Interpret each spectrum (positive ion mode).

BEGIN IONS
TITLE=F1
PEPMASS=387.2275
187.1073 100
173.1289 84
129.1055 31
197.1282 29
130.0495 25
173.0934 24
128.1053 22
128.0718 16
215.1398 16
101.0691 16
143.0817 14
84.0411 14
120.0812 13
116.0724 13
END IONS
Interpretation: Small ions: 130.0495 C5H8NO3+, 120.0812 C8H10N+. tR 1.4 min.

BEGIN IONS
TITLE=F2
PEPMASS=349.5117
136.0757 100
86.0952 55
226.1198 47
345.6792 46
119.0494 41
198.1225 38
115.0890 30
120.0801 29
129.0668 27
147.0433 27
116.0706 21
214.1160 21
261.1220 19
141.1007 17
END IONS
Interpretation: Small ions: 120.0801 C8H10N+, 116.0706 C5H10NO2+. Possible markers: 120.0801 (phenylalanine immonium). tR 2.7 min.

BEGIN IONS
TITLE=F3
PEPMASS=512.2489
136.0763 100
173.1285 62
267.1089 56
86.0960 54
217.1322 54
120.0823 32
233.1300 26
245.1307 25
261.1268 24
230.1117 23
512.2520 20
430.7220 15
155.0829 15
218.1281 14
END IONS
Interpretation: Small ions: 136.0763 C8H10NO+, 86.0960 C5H12N+. Possible markers: 136.0763 (tyrosine immonium), 86.0960 (leucine or isoleucine immonium). tR 2.8 min.

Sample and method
Source: Gardnerella vaginalis
Acquired on: maXis
Study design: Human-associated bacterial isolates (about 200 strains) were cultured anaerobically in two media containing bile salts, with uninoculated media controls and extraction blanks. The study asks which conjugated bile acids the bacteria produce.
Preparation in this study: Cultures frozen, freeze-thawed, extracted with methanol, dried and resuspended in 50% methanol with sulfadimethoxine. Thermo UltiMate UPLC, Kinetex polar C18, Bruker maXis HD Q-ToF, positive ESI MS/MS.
Extract: methanol
Strain: Gardnerella vaginalis JCP7275
Medium: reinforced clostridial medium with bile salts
Material: bacterial culture
Method: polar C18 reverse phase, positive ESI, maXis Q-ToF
Time: 72 h anaerobic incubation
Title: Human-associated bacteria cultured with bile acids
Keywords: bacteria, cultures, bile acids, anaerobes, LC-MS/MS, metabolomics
